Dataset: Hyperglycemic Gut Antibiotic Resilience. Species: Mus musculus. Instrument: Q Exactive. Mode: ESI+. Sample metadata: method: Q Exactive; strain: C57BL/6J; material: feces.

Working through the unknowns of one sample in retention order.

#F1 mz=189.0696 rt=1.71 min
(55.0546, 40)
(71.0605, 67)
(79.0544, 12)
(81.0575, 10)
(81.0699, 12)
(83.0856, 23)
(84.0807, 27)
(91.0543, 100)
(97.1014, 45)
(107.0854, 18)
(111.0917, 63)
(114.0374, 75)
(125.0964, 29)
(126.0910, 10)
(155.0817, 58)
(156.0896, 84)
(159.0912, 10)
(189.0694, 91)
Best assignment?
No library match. Candidate ion formulas, none certain: C7H13N2O2S+ 0.62. Assuming C7H13N2O2S+: main product ions: 155.0817 C7H11N2O2+, 126.0910 C7H12NO+, 114.0374 C5H8NS+, 111.0917 C6H11N2+, 97.1014 C7H13+, 91.0543 C7H7+, 84.0807 C5H10N+, 83.0856 C6H11+, 81.0699 C6H9+, 79.0544 C6H7+, 71.0605 C3H7N2+, 55.0546 C4H7+. Losses from the precursor: H2S to 155.0817, C2H5NO2 to 114.0374.

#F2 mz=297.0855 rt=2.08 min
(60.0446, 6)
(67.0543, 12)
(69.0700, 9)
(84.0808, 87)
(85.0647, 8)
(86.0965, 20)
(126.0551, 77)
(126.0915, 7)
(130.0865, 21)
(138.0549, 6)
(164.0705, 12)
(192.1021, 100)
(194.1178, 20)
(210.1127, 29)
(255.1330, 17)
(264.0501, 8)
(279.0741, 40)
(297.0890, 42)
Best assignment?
Composition C14H12F3N2O2+; not identified further. Class: Benzene and substituted derivatives.
Fragment ions: 60.0446: C2H6NO+; 67.0543: C5H7+; 69.0700: C5H9+; 84.0808: C5H10N+; 85.0647: C5H9O+; 126.0551: C6H8NO2+ (loss of C8H4F3N); 138.0549: C7H8NO2+ (loss of C7H4F3N); 164.0705: C9H10NO2+ (loss of C5H2F3N); 279.0741: C14H10F3N2O+ (loss of H2O)

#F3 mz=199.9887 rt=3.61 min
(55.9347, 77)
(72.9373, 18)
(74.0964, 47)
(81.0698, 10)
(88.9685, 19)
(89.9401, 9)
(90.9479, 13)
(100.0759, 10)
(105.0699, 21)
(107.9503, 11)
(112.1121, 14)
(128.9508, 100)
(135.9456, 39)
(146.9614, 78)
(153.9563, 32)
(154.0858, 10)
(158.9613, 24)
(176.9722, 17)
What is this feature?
Likely inorganic or metal-containing ion.

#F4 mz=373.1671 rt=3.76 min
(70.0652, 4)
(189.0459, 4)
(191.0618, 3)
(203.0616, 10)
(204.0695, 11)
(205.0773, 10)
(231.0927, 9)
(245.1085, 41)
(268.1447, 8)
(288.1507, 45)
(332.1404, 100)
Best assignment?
Tentative composition C19H22FN4O3+.
Fragment ions: 70.0652: C4H8N+; 189.0459: C10H6FN2O+ (loss of C9H16N2O2); 203.0616: C11H8FN2O+ (loss of C8H14N2O2); 204.0695: C11H9FN2O+•; 205.0773: C11H10FN2O+ (loss of C8H12N2O2); 332.1404: C17H19FN3O3+ (loss of C2H3N)

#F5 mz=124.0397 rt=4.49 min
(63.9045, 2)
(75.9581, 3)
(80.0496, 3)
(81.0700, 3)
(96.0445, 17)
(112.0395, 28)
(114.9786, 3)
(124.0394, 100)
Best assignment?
C6H6NO2+; most likely C6H5NO2 as [M+H]+. No structure assigned.
Fragment ions: 80.0496: C5H6N+ (loss of CO2); 96.0445: C5H6NO+ (loss of CO); 124.0394: C6H6NO2+ precursor

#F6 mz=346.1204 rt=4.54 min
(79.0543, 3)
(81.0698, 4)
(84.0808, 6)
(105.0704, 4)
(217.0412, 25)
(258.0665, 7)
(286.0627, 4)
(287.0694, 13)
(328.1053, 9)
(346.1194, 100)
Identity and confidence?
[M+H]+ of C17H16FN3O4, probably 3-oxociprofloxacin, O=C1CN(c2cc3c(cc2F)c(=O)c(C(=O)O)cn3C2CC2)CCN1.
Fragment ions: 79.0543: C6H7+; 81.0698: C6H9+; 84.0808: C5H10N+; 217.0412: C11H6FN2O2+ (loss of C6H11NO2); 286.0627: C14H9FN3O3+ (loss of C3H8O); 287.0694: C14H10FN3O3+•; 346.1194: C17H17FN3O4+ precursor
Chance of each structure for C17H16FN3O4 [M+H]+: 73% 3-oxociprofloxacin, O=C1CN(c2cc3c(cc2F)c(=O)c(C(=O)O)cn3C2CC2)CCN1; 27% not listed

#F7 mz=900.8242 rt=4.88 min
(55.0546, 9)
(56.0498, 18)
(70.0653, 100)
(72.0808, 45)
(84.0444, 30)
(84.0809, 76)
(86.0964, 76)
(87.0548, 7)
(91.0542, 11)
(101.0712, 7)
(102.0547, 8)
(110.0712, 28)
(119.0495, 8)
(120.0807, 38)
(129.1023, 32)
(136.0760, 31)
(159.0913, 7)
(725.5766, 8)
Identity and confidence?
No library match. No confident formula. By mass alone: 159.0913 C10H11N2+, 136.0760 C8H10NO+, 129.1023 C6H13N2O+, 120.0807 C8H10N+, 110.0712 C5H8N3+, 102.0547 C4H8NO2+, 101.0712 C4H9N2O+, 91.0542 C7H7+, 87.0548 C3H7N2O+, 86.0964 C5H12N+, 84.0809 C5H10N+, 84.0444 C4H6NO+, 72.0808 C4H10N+, 70.0653 C4H8N+, 56.0498 C3H6N+, 55.0546 C4H7+. Possible markers: 136.0760 (tyrosine immonium), 120.0807 (phenylalanine immonium), 110.0712 (histidine immonium).

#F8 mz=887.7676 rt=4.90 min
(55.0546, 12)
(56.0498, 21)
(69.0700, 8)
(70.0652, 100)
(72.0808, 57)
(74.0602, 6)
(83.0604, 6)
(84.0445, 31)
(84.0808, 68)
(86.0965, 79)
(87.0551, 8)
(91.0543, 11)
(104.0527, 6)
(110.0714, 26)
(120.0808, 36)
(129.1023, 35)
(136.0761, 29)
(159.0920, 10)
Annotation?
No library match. No confident formula. By mass alone: 159.0920 C10H11N2+, 136.0761 C8H10NO+, 129.1023 C6H13N2O+, 120.0808 C8H10N+, 110.0714 C5H8N3+, 91.0543 C7H7+, 87.0551 C3H7N2O+, 86.0965 C5H12N+, 84.0808 C5H10N+, 84.0445 C4H6NO+, 83.0604 C4H7N2+, 74.0602 C3H8NO+, 72.0808 C4H10N+, 70.0652 C4H8N+, 69.0700 C5H9+, 56.0498 C3H6N+, 55.0546 C4H7+. Possible markers: 136.0761 (tyrosine immonium), 120.0808 (phenylalanine immonium), 110.0714 (histidine immonium).

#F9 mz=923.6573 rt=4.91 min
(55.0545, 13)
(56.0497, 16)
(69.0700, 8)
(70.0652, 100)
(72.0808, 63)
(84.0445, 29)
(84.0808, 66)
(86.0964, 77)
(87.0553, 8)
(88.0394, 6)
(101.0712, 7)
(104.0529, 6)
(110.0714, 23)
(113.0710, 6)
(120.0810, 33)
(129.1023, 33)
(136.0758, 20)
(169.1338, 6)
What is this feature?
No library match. No confident formula. By mass alone: 169.1338 C9H17N2O+, 136.0758 C8H10NO+, 129.1023 C6H13N2O+, 120.0810 C8H10N+, 113.0710 C5H9N2O+, 110.0714 C5H8N3+, 101.0712 C4H9N2O+, 88.0394 C3H6NO2+, 87.0553 C3H7N2O+, 86.0964 C5H12N+, 84.0808 C5H10N+, 84.0445 C4H6NO+, 72.0808 C4H10N+, 70.0652 C4H8N+, 69.0700 C5H9+, 56.0497 C3H6N+, 55.0545 C4H7+. Possible markers: 136.0758 (tyrosine immonium), 120.0810 (phenylalanine immonium), 110.0714 (histidine immonium).

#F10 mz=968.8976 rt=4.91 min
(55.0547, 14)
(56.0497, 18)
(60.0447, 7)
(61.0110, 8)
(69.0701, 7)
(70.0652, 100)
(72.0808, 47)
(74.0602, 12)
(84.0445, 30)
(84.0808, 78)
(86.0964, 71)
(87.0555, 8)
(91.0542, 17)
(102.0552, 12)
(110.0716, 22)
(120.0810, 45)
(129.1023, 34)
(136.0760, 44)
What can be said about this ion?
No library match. No confident formula. By mass alone: 136.0760 C8H10NO+, 129.1023 C6H13N2O+, 120.0810 C8H10N+, 102.0552 C4H8NO2+, 91.0542 C7H7+, 87.0555 C3H7N2O+, 86.0964 C5H12N+, 84.0808 C5H10N+, 84.0445 C4H6NO+, 74.0602 C3H8NO+, 72.0808 C4H10N+, 70.0652 C4H8N+, 69.0701 C5H9+, 60.0447 C2H6NO+, 56.0497 C3H6N+, 55.0547 C4H7+. Possible markers: 136.0760 (tyrosine immonium), 120.0810 (phenylalanine immonium), 91.0542 (benzyl or tropylium).

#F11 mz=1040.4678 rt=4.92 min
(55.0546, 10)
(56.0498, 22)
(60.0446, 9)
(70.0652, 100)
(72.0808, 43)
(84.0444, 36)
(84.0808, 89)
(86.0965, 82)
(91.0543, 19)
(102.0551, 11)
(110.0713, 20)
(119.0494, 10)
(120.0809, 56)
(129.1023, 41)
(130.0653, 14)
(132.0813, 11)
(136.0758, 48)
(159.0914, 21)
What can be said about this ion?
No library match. No confident formula. By mass alone: 159.0914 C10H11N2+, 136.0758 C8H10NO+, 132.0813 C9H10N+, 130.0653 C9H8N+, 129.1023 C6H13N2O+, 120.0809 C8H10N+, 110.0713 C5H8N3+, 102.0551 C4H8NO2+, 91.0543 C7H7+, 86.0965 C5H12N+, 84.0808 C5H10N+, 84.0444 C4H6NO+, 72.0808 C4H10N+, 70.0652 C4H8N+, 60.0446 C2H6NO+, 56.0498 C3H6N+, 55.0546 C4H7+. Possible markers: 159.0914 (tryptophan immonium), 136.0758 (tyrosine immonium), 120.0809 (phenylalanine immonium).

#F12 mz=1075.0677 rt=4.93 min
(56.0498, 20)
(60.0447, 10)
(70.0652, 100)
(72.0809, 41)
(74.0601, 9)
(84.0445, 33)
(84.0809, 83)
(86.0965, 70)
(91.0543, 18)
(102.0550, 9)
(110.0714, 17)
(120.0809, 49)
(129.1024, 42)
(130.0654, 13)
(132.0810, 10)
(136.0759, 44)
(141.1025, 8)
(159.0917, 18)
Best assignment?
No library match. No confident formula. By mass alone: 159.0917 C10H11N2+, 141.1025 C7H13N2O+, 136.0759 C8H10NO+, 132.0810 C9H10N+, 130.0654 C9H8N+, 129.1024 C6H13N2O+, 120.0809 C8H10N+, 110.0714 C5H8N3+, 102.0550 C4H8NO2+, 91.0543 C7H7+, 86.0965 C5H12N+, 84.0809 C5H10N+, 84.0445 C4H6NO+, 74.0601 C3H8NO+, 72.0809 C4H10N+, 70.0652 C4H8N+, 60.0447 C2H6NO+, 56.0498 C3H6N+. Possible markers: 159.0917 (tryptophan immonium), 136.0759 (tyrosine immonium), 120.0809 (phenylalanine immonium).

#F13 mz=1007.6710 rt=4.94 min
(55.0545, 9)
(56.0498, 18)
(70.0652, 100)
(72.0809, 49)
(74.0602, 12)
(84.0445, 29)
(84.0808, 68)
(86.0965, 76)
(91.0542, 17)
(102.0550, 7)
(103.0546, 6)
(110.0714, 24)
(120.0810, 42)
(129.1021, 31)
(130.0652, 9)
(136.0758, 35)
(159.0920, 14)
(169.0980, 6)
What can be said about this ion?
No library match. No confident formula. By mass alone: 159.0920 C10H11N2+, 136.0758 C8H10NO+, 130.0652 C9H8N+, 120.0810 C8H10N+, 110.0714 C5H8N3+, 103.0546 C8H7+, 102.0550 C4H8NO2+, 91.0542 C7H7+, 86.0965 C5H12N+, 84.0808 C5H10N+, 84.0445 C4H6NO+, 74.0602 C3H8NO+, 72.0809 C4H10N+, 70.0652 C4H8N+, 56.0498 C3H6N+, 55.0545 C4H7+. Possible markers: 136.0758 (tyrosine immonium), 120.0810 (phenylalanine immonium), 110.0714 (histidine immonium).

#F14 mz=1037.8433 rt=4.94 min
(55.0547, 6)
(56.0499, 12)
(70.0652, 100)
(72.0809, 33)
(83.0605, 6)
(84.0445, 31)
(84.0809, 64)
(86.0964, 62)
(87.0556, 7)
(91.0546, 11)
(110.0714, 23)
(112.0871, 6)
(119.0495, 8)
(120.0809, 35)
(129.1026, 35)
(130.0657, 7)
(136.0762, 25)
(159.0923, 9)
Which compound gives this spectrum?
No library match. No confident formula. By mass alone: 159.0923 C10H11N2+, 136.0762 C8H10NO+, 130.0657 C9H8N+, 129.1026 C6H13N2O+, 120.0809 C8H10N+, 112.0871 C5H10N3+, 110.0714 C5H8N3+, 91.0546 C7H7+, 87.0556 C3H7N2O+, 86.0964 C5H12N+, 84.0809 C5H10N+, 84.0445 C4H6NO+, 83.0605 C4H7N2+, 72.0809 C4H10N+, 70.0652 C4H8N+, 56.0499 C3H6N+, 55.0547 C4H7+. Possible markers: 136.0762 (tyrosine immonium), 120.0809 (phenylalanine immonium), 110.0714 (histidine immonium).

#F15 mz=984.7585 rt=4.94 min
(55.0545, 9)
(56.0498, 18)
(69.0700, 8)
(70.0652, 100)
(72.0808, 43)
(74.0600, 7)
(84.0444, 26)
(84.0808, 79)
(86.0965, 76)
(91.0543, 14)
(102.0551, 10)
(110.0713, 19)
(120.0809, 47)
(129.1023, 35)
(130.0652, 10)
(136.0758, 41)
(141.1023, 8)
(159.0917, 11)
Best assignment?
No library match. No confident formula. By mass alone: 159.0917 C10H11N2+, 141.1023 C7H13N2O+, 136.0758 C8H10NO+, 130.0652 C9H8N+, 129.1023 C6H13N2O+, 120.0809 C8H10N+, 110.0713 C5H8N3+, 102.0551 C4H8NO2+, 91.0543 C7H7+, 86.0965 C5H12N+, 84.0808 C5H10N+, 84.0444 C4H6NO+, 74.0600 C3H8NO+, 72.0808 C4H10N+, 70.0652 C4H8N+, 69.0700 C5H9+, 56.0498 C3H6N+, 55.0545 C4H7+. Possible markers: 136.0758 (tyrosine immonium), 120.0809 (phenylalanine immonium), 110.0713 (histidine immonium).

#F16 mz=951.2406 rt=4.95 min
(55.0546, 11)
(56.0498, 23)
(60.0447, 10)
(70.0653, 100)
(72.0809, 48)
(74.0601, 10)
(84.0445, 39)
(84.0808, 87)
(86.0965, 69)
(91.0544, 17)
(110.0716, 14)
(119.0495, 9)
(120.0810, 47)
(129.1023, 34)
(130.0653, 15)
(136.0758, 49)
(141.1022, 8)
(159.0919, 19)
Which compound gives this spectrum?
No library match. No confident formula. By mass alone: 159.0919 C10H11N2+, 141.1022 C7H13N2O+, 136.0758 C8H10NO+, 130.0653 C9H8N+, 129.1023 C6H13N2O+, 120.0810 C8H10N+, 91.0544 C7H7+, 86.0965 C5H12N+, 84.0808 C5H10N+, 84.0445 C4H6NO+, 74.0601 C3H8NO+, 72.0809 C4H10N+, 70.0653 C4H8N+, 60.0447 C2H6NO+, 56.0498 C3H6N+, 55.0546 C4H7+. Possible markers: 159.0919 (tryptophan immonium), 136.0758 (tyrosine immonium), 130.0653 (indole methylene).

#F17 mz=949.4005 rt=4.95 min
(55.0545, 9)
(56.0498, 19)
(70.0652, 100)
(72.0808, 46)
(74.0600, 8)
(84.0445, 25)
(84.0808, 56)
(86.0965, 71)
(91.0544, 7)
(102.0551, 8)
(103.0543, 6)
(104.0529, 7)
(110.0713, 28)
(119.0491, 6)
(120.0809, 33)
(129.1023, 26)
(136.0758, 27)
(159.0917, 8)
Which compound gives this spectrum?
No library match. No confident formula. By mass alone: 159.0917 C10H11N2+, 136.0758 C8H10NO+, 129.1023 C6H13N2O+, 120.0809 C8H10N+, 110.0713 C5H8N3+, 103.0543 C8H7+, 102.0551 C4H8NO2+, 91.0544 C7H7+, 86.0965 C5H12N+, 84.0808 C5H10N+, 84.0445 C4H6NO+, 74.0600 C3H8NO+, 72.0808 C4H10N+, 70.0652 C4H8N+, 56.0498 C3H6N+, 55.0545 C4H7+. Possible markers: 136.0758 (tyrosine immonium), 120.0809 (phenylalanine immonium), 110.0713 (histidine immonium).

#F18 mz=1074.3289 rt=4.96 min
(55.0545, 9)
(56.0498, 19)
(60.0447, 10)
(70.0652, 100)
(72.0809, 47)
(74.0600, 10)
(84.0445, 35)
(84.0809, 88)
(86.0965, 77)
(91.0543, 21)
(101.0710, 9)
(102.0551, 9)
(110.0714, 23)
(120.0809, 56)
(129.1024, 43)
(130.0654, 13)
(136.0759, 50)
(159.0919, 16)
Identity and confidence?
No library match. No confident formula. By mass alone: 159.0919 C10H11N2+, 136.0759 C8H10NO+, 130.0654 C9H8N+, 129.1024 C6H13N2O+, 120.0809 C8H10N+, 110.0714 C5H8N3+, 102.0551 C4H8NO2+, 101.0710 C4H9N2O+, 91.0543 C7H7+, 86.0965 C5H12N+, 84.0809 C5H10N+, 84.0445 C4H6NO+, 74.0600 C3H8NO+, 72.0809 C4H10N+, 70.0652 C4H8N+, 60.0447 C2H6NO+, 56.0498 C3H6N+, 55.0545 C4H7+. Possible markers: 159.0919 (tryptophan immonium), 136.0759 (tyrosine immonium), 120.0809 (phenylalanine immonium).

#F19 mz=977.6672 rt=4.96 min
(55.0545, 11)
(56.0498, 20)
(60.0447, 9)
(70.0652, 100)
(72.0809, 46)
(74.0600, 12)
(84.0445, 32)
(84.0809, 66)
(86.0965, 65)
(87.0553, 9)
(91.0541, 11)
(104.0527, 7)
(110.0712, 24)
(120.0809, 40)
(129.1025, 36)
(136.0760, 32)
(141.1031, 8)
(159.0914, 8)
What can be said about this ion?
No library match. No confident formula. By mass alone: 159.0914 C10H11N2+, 141.1031 C7H13N2O+, 136.0760 C8H10NO+, 129.1025 C6H13N2O+, 120.0809 C8H10N+, 110.0712 C5H8N3+, 91.0541 C7H7+, 87.0553 C3H7N2O+, 86.0965 C5H12N+, 84.0809 C5H10N+, 84.0445 C4H6NO+, 74.0600 C3H8NO+, 72.0809 C4H10N+, 70.0652 C4H8N+, 60.0447 C2H6NO+, 56.0498 C3H6N+, 55.0545 C4H7+. Possible markers: 136.0760 (tyrosine immonium), 120.0809 (phenylalanine immonium), 110.0712 (histidine immonium).

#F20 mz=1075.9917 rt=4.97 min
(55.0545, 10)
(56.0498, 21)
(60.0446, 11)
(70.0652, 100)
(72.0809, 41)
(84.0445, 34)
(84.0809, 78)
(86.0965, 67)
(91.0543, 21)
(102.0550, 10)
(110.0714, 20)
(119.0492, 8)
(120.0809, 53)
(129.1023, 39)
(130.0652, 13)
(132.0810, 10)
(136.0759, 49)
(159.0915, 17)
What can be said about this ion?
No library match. No confident formula. By mass alone: 159.0915 C10H11N2+, 136.0759 C8H10NO+, 132.0810 C9H10N+, 130.0652 C9H8N+, 129.1023 C6H13N2O+, 120.0809 C8H10N+, 110.0714 C5H8N3+, 102.0550 C4H8NO2+, 91.0543 C7H7+, 86.0965 C5H12N+, 84.0809 C5H10N+, 84.0445 C4H6NO+, 72.0809 C4H10N+, 70.0652 C4H8N+, 60.0446 C2H6NO+, 56.0498 C3H6N+, 55.0545 C4H7+. Possible markers: 159.0915 (tryptophan immonium), 136.0759 (tyrosine immonium), 120.0809 (phenylalanine immonium).

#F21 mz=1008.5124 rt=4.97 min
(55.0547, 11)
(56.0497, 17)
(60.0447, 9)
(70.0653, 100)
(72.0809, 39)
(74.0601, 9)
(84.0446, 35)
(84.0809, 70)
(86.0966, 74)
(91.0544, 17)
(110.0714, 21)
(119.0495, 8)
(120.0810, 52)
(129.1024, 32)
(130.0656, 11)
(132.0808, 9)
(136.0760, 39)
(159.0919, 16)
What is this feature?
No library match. No confident formula. By mass alone: 159.0919 C10H11N2+, 136.0760 C8H10NO+, 132.0808 C9H10N+, 130.0656 C9H8N+, 129.1024 C6H13N2O+, 120.0810 C8H10N+, 110.0714 C5H8N3+, 91.0544 C7H7+, 86.0966 C5H12N+, 84.0809 C5H10N+, 84.0446 C4H6NO+, 74.0601 C3H8NO+, 72.0809 C4H10N+, 70.0653 C4H8N+, 60.0447 C2H6NO+, 56.0497 C3H6N+, 55.0547 C4H7+. Possible markers: 159.0919 (tryptophan immonium), 136.0760 (tyrosine immonium), 120.0810 (phenylalanine immonium).

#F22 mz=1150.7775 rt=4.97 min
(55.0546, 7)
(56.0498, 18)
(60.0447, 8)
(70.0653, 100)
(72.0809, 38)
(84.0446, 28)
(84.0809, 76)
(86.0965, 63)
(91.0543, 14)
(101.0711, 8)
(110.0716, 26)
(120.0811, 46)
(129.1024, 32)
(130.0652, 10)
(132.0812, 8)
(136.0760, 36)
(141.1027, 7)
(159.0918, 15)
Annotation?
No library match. No confident formula. By mass alone: 159.0918 C10H11N2+, 141.1027 C7H13N2O+, 136.0760 C8H10NO+, 132.0812 C9H10N+, 130.0652 C9H8N+, 129.1024 C6H13N2O+, 120.0811 C8H10N+, 101.0711 C4H9N2O+, 91.0543 C7H7+, 86.0965 C5H12N+, 84.0809 C5H10N+, 84.0446 C4H6NO+, 72.0809 C4H10N+, 70.0653 C4H8N+, 60.0447 C2H6NO+, 56.0498 C3H6N+, 55.0546 C4H7+. Possible markers: 136.0760 (tyrosine immonium), 120.0811 (phenylalanine immonium), 86.0965 (leucine or isoleucine immonium).

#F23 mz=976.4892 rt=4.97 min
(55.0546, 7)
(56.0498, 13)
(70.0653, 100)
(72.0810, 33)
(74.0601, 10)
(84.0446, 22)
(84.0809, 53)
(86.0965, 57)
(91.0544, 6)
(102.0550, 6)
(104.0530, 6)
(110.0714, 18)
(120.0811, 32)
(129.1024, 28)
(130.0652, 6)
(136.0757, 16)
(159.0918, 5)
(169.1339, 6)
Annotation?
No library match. No confident formula. By mass alone: 169.1339 C9H17N2O+, 159.0918 C10H11N2+, 136.0757 C8H10NO+, 130.0652 C9H8N+, 129.1024 C6H13N2O+, 120.0811 C8H10N+, 110.0714 C5H8N3+, 102.0550 C4H8NO2+, 91.0544 C7H7+, 86.0965 C5H12N+, 84.0809 C5H10N+, 84.0446 C4H6NO+, 74.0601 C3H8NO+, 72.0810 C4H10N+, 70.0653 C4H8N+, 56.0498 C3H6N+, 55.0546 C4H7+. Possible markers: 136.0757 (tyrosine immonium), 120.0811 (phenylalanine immonium), 110.0714 (histidine immonium).

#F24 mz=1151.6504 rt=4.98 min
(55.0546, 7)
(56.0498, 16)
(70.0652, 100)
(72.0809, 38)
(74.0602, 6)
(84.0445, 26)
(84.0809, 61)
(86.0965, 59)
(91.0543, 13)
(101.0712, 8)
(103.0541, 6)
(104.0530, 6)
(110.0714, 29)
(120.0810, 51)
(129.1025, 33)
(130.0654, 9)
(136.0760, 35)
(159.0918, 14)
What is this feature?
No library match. No confident formula. By mass alone: 159.0918 C10H11N2+, 136.0760 C8H10NO+, 130.0654 C9H8N+, 129.1025 C6H13N2O+, 120.0810 C8H10N+, 110.0714 C5H8N3+, 103.0541 C8H7+, 101.0712 C4H9N2O+, 91.0543 C7H7+, 86.0965 C5H12N+, 84.0809 C5H10N+, 84.0445 C4H6NO+, 74.0602 C3H8NO+, 72.0809 C4H10N+, 70.0652 C4H8N+, 56.0498 C3H6N+, 55.0546 C4H7+. Possible markers: 136.0760 (tyrosine immonium), 120.0810 (phenylalanine immonium), 110.0714 (histidine immonium).

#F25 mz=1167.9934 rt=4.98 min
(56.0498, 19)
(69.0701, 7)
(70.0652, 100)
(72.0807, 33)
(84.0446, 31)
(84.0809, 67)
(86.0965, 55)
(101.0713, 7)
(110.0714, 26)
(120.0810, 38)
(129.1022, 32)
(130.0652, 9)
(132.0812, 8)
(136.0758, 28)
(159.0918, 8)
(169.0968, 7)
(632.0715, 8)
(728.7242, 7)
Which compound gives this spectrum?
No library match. No confident formula. By mass alone: 159.0918 C10H11N2+, 136.0758 C8H10NO+, 132.0812 C9H10N+, 130.0652 C9H8N+, 129.1022 C6H13N2O+, 120.0810 C8H10N+, 110.0714 C5H8N3+, 101.0713 C4H9N2O+, 86.0965 C5H12N+, 84.0809 C5H10N+, 84.0446 C4H6NO+, 72.0807 C4H10N+, 70.0652 C4H8N+, 69.0701 C5H9+, 56.0498 C3H6N+. Possible markers: 136.0758 (tyrosine immonium), 120.0810 (phenylalanine immonium), 110.0714 (histidine immonium).
